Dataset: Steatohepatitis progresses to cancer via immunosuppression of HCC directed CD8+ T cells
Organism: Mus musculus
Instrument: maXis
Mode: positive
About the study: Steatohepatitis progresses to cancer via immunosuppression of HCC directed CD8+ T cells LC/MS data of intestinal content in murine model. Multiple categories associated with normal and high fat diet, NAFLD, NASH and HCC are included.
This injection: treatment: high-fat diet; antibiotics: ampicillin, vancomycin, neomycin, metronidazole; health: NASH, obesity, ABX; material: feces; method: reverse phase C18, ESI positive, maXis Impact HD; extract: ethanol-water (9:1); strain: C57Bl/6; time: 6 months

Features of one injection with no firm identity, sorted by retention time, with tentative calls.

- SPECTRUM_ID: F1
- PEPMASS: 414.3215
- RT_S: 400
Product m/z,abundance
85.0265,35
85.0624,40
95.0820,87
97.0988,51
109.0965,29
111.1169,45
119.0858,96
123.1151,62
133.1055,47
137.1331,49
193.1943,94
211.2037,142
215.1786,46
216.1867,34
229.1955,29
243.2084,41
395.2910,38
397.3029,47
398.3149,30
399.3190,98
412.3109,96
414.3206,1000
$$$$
Fragments with one fitting formula: 137.1331 C10H17+, 119.0858 C9H11+, 111.1169 C8H15+. No confident formula. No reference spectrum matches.

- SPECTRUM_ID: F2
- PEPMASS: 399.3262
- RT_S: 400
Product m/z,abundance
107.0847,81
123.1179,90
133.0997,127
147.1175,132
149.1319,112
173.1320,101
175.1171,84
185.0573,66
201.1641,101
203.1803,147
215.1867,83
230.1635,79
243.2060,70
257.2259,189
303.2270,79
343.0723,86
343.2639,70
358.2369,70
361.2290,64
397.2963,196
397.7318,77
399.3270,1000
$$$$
Best ion formula, uncertain: C27H43O2+.

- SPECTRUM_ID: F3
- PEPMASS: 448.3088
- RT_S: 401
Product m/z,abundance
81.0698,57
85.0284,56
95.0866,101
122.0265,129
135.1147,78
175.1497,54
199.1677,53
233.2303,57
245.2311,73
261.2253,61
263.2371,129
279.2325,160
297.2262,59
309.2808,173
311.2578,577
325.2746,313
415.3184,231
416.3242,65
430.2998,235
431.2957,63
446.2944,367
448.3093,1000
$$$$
Likely formula C23H45NO5S ([M+H]+, ion C23H46NO5S+). A better scan would help confirm this. Estimated probability 0.72.
Peak assignments: 81.0698 C6H9+; 85.0284 C4H5O2+; 122.0265 C3H8NO2S+; 261.2253 C15H33OS+ loss of C8H13NO4; 263.2371 C18H31O+ loss of C5H15NO4S; 279.2325 C18H31O2+ loss of C5H15NO3S; 311.2578 C19H35O3+ loss of C4H11NO2S; 325.2746 C20H37O3+ loss of C3H9NO2S; 430.2998 C23H44NO4S+ loss of H2O; 448.3093 C23H46NO5S+ (precursor)

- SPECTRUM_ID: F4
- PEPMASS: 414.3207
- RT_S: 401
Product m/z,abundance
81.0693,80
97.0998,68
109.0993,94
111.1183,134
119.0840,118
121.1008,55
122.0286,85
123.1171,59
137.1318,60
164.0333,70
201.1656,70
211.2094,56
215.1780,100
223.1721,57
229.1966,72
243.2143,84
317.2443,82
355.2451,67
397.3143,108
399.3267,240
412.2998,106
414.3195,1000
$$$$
Fragments with one fitting formula: 123.1171 C9H15+, 121.1008 C9H13+. No confident formula. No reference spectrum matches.

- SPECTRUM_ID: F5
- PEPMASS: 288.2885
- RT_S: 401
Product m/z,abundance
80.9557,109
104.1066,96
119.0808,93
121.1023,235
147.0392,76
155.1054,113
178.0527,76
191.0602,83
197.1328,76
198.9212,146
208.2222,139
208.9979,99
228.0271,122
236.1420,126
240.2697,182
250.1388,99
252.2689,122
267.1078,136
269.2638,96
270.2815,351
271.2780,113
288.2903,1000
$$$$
Best ion formula, uncertain: C17H38NO2+. A better scan would help confirm this.

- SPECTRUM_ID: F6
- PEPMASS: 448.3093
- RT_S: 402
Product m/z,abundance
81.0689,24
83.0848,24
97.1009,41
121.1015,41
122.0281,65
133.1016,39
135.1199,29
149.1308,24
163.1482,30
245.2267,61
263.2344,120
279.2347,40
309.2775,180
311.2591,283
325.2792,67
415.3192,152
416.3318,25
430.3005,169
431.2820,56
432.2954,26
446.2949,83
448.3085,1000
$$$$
Likely formula C23H45NO5S ([M+H]+, ion C23H46NO5S+).

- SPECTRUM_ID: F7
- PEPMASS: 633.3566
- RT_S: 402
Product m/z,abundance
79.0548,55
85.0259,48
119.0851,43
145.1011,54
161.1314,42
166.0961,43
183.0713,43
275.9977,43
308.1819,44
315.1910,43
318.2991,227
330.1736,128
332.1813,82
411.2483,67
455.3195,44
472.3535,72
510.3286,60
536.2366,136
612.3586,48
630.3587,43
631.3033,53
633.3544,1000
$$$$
Fragments with one fitting formula: 145.1011 C11H13+, 119.0851 C9H11+, 79.0548 C6H7+. No confident formula. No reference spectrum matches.

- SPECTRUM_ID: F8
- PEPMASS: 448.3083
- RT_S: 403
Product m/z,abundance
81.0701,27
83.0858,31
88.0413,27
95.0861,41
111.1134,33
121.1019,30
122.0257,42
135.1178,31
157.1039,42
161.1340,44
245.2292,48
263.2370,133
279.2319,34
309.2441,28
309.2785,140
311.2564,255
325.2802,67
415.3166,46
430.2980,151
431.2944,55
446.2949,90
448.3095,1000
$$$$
Likely formula C23H45NO5S ([M+H]+, ion C23H46NO5S+). Estimated probability 0.74.
Peak assignments: 81.0701 C6H9+; 83.0858 C6H11+; 95.0861 C7H11+; 121.1019 C9H13+; 135.1178 C10H15+; 157.1039 C9H17S+; 245.2292 C15H33S+; 263.2370 C18H31O+ loss of C5H15NO4S; 279.2319 C18H31O2+ loss of C5H15NO3S; 309.2785 C20H37O2+ loss of C3H9NO3S; 430.2980 C23H44NO4S+ loss of H2O; 448.3095 C23H46NO5S+ (precursor)

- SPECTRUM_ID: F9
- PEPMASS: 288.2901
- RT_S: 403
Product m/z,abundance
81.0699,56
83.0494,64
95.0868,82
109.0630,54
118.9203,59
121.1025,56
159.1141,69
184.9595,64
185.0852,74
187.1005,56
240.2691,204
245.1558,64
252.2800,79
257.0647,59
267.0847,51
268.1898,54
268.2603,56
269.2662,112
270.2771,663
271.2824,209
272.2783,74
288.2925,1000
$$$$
Fragments with one fitting formula: 83.0494 C5H7O+, 81.0699 C6H9+. No confident formula. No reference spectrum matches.

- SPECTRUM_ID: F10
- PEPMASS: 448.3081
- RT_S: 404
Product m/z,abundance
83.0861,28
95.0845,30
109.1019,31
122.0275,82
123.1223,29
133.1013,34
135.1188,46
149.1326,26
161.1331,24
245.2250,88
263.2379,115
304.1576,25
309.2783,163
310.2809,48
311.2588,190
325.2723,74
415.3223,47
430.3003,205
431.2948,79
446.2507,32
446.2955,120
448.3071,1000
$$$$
Likely formula C23H45NO5S ([M+H]+, ion C23H46NO5S+). A better scan would help confirm this. Estimated probability 0.72.
Peak assignments: 83.0861 C6H11+; 109.1019 C8H13+; 122.0275 C3H8NO2S+; 133.1013 C10H13+; 149.1326 C11H17+; 161.1331 C12H17+; 263.2379 C18H31O+ loss of C5H15NO4S; 304.1576 C14H26NO4S+ loss of C9H20O; 309.2783 C20H37O2+ loss of C3H9NO3S; 311.2588 C19H35O3+ loss of C4H11NO2S; 430.3003 C23H44NO4S+ loss of H2O; 448.3071 C23H46NO5S+ (precursor)

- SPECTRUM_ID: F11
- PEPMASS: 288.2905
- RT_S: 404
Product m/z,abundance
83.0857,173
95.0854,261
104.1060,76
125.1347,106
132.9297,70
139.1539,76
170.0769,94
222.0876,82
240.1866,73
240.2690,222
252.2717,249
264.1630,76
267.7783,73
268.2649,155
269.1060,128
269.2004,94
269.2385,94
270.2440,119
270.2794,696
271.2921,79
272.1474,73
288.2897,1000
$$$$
Best ion formula, uncertain: C17H38NO2+.

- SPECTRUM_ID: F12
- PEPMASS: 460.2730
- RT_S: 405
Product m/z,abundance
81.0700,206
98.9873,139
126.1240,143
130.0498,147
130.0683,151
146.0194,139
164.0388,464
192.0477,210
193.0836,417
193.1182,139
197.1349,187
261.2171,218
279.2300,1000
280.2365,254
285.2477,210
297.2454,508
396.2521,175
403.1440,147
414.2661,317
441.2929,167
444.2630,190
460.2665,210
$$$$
Best ion formula, uncertain: C23H42NO6S+. A better scan would help confirm this.

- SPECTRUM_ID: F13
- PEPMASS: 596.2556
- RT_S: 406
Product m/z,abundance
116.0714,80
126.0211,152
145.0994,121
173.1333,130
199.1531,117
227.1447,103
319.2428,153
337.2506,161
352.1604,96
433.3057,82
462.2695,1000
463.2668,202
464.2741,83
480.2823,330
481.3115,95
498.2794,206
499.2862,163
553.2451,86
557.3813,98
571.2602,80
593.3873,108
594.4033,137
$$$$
Likely formula C26H45NO10S2 ([M+H]+, ion C26H46NO10S2+). Likely class: Steroids and steroid derivatives. Estimated probability 0.84.
Possible structures for C26H45NO10S2 [M+H]+ (probability): 3-Sulfocholyltaurine, CC(CCC(=O)NCCS(=O)(=O)O)C1CCC2C3C(O)CC4CC(OS(=O)(=O)O)CCC4(C)C3CC(O)C12C 20%; CC(CCC(=O)NCCS(=O)(=O)O)C1CCC2C3C(OS(=O)(=O)O)C(O)C4CC(O)CCC4(C)C3CCC12C 7%; CC(CCC(=O)NCCS(=O)(=O)O)C1CCC2C3C(OS(=O)(=O)O)CC4CC(O)CCC4(C)C3CC(O)C12C 7%; not listed 66%
Peak assignments: 116.0714 C5H10NO2+; 126.0211 C2H8NO3S+; 173.1333 C13H17+; 319.2428 C24H31+

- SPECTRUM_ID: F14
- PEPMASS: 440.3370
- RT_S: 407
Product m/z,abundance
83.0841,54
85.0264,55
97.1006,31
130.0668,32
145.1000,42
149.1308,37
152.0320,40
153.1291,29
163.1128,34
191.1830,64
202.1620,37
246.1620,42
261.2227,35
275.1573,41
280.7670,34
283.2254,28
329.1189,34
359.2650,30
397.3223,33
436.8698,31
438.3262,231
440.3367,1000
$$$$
Best ion formula, uncertain: C25H46NO5+. A better scan would help confirm this.

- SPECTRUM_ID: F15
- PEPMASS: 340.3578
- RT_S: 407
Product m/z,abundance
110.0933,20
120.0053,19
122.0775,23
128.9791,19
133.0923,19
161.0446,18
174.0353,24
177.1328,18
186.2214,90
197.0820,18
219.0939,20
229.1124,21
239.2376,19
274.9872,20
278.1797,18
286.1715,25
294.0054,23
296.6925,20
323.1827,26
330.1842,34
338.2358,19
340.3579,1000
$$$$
Best ion formula, uncertain: C22H46NO+. A better scan would help confirm this.

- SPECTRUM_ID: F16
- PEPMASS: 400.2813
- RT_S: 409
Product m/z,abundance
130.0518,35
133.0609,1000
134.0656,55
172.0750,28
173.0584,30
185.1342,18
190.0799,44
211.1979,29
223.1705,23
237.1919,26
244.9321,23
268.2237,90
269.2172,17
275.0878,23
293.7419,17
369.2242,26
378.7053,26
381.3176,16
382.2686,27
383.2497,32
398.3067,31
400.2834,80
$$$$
Best ion formula, uncertain: C20H38N3O5+. A better scan would help confirm this. Estimated probability 0.69.
Possible structures for C20H37N3O5 [M+H]+ (probability): CCCCCCCCCCCCCC(=O)NCC(=O)NC(CC(N)=O)C(=O)O 27%; not listed 73%
Peak assignments: 133.0609 C4H9N2O3+; 400.2834 C20H38N3O5+ (precursor)

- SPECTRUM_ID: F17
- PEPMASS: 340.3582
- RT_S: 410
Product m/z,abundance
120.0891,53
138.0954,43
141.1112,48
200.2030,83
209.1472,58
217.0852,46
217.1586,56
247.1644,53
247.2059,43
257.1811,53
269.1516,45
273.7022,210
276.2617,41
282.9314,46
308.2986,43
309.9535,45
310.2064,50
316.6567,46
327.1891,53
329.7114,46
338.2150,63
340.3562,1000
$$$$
Best ion formula, uncertain: C22H46NO+. A better scan would help confirm this.

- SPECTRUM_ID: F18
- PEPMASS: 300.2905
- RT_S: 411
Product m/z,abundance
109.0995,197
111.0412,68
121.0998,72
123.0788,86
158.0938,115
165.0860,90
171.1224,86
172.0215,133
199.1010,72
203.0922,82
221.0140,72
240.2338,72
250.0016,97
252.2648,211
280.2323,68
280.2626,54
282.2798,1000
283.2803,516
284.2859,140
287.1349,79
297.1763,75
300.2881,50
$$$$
Ion formula C18H38NO2+; adduct and structure open. Much of the strong signal is not assigned to this ion.

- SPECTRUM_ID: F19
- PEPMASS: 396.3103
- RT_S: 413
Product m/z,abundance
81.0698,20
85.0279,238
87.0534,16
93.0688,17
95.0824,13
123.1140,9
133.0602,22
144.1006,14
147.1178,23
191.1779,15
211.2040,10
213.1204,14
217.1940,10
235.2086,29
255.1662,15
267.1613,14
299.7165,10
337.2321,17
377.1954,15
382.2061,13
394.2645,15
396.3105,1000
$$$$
Best ion formula, uncertain: C23H42NO4+. Likely class: Fatty Acyls. Estimated probability 0.88.
Peak assignments: 81.0698 C6H9+; 85.0279 C4H5O2+; 147.1178 C11H15+; 396.3105 C23H42NO4+ (precursor)

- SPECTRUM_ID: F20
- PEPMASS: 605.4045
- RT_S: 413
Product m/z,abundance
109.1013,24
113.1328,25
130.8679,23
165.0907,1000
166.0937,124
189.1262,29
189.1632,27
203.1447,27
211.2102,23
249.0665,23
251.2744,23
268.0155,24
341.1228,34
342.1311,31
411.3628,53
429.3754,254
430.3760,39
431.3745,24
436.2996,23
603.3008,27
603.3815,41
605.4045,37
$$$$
Best ion formula, uncertain: C35H57O8+. A better scan would help confirm this. Estimated probability 0.82.
Peak assignments: 165.0907 C10H13O2+; 411.3628 C29H47O+ loss of C6H10O7; 605.4045 C35H57O8+ (precursor)

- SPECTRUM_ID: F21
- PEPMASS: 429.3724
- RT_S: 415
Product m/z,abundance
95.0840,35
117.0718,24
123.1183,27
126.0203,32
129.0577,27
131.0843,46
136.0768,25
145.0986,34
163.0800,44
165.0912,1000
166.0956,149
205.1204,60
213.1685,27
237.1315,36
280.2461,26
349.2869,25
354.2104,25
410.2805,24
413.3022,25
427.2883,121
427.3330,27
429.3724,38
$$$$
Best ion formula, uncertain: C29H49O2+. A better scan would help confirm this. Estimated probability 0.82.
Peak assignments: 165.0912 C10H13O2+; 429.3724 C29H49O2+ (precursor)

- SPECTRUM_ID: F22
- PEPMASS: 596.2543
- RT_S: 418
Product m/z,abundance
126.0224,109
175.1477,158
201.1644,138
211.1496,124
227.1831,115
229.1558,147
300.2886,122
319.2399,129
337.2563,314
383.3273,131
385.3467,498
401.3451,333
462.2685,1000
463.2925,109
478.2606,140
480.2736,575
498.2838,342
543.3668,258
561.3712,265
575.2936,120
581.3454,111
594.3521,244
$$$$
Best ion formula, uncertain: C26H46NO10S2+. Estimated probability 0.58.
Peak assignments: 126.0224 C2H8NO3S+; 175.1477 C13H19+; 201.1644 C15H21+; 227.1831 C14H27S+; 337.2563 C21H37OS+; 462.2685 C22H40NO9+ loss of C4H6OS2; 498.2838 C26H42O9+•
